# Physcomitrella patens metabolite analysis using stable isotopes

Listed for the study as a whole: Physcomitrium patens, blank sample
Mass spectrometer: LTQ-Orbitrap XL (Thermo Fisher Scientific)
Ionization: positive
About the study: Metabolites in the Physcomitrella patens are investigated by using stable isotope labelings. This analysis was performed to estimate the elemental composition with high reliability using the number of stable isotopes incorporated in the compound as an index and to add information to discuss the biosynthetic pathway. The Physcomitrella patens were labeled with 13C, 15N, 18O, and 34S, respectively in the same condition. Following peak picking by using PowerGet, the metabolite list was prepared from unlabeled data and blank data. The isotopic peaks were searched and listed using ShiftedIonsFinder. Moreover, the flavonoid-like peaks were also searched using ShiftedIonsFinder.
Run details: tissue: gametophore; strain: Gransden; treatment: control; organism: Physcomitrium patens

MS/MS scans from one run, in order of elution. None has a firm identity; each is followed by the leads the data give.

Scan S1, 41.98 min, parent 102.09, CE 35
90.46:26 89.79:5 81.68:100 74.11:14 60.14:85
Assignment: Ion formula probably C5H12NO+. This scan alone may not settle the call.

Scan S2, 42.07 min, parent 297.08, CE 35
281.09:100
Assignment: Likely siloxane background ion. This scan alone may not settle the call.

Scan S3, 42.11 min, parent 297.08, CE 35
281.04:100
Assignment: Likely siloxane background ion. This scan alone may not settle the call.

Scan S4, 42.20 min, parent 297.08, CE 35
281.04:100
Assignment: Likely siloxane background ion. This scan alone may not settle the call.

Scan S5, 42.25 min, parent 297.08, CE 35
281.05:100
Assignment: Likely siloxane background ion. This scan alone may not settle the call.

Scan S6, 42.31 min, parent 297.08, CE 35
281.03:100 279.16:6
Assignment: Likely siloxane background ion. This scan alone may not settle the call.

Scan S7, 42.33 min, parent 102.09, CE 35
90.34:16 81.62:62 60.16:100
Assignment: Composition C5H12NO+; not identified further. This scan alone may not settle the call.

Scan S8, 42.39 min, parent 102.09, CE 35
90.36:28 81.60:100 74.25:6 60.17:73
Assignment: Composition C5H12NO+; not identified further. This scan alone may not settle the call.

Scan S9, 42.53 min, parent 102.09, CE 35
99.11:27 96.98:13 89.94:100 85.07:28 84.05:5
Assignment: Ion formula probably C5H12NO+.

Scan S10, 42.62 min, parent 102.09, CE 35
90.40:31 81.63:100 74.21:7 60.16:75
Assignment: Composition C5H12NO+; not identified further. This scan alone may not settle the call.

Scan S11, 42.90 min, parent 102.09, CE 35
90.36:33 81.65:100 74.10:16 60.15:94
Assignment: Ion formula probably C5H12NO+. This scan alone may not settle the call.

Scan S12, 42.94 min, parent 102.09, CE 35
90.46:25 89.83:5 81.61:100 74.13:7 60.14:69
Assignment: Ion formula probably C5H12NO+. This scan alone may not settle the call.

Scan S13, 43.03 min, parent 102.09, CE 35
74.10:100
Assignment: Ion formula probably C5H12NO+. This scan alone may not settle the call.

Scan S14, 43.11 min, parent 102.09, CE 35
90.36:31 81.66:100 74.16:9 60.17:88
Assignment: Ion formula probably C5H12NO+. This scan alone may not settle the call.

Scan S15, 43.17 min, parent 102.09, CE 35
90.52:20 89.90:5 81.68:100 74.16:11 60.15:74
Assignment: Ion formula probably C5H12NO+. This scan alone may not settle the call.

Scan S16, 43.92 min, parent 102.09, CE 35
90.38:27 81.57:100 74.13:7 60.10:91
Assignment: Ion formula probably C5H12NO+. This scan alone may not settle the call.

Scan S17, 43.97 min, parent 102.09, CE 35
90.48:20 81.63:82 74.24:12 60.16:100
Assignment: Ion formula probably C5H12NO+. This scan alone may not settle the call.

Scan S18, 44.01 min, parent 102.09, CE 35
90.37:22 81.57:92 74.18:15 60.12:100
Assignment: Ion formula probably C5H12NO+. This scan alone may not settle the call.

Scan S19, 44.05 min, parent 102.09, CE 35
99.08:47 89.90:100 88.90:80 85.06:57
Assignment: Ion formula probably C5H12NO+.

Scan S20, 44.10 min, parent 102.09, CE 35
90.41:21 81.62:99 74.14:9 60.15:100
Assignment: Ion formula probably C5H12NO+. This scan alone may not settle the call.

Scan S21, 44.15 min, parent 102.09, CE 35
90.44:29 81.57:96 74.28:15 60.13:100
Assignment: Ion formula probably C5H12NO+. This scan alone may not settle the call.

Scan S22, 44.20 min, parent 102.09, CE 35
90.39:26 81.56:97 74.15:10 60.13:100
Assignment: Ion formula probably C5H12NO+. This scan alone may not settle the call.

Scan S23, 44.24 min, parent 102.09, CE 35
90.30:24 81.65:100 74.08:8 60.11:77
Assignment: Ion formula probably C5H12NO+. This scan alone may not settle the call.

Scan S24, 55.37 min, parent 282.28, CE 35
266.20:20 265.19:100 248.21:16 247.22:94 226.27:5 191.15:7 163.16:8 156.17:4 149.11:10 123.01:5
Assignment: Ion formula probably C18H36NO+. This scan alone may not settle the call. The spectrum may be mixed.

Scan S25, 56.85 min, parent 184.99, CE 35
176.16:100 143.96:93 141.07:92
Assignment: Likely inorganic or metal-containing ion. This scan alone may not settle the call.
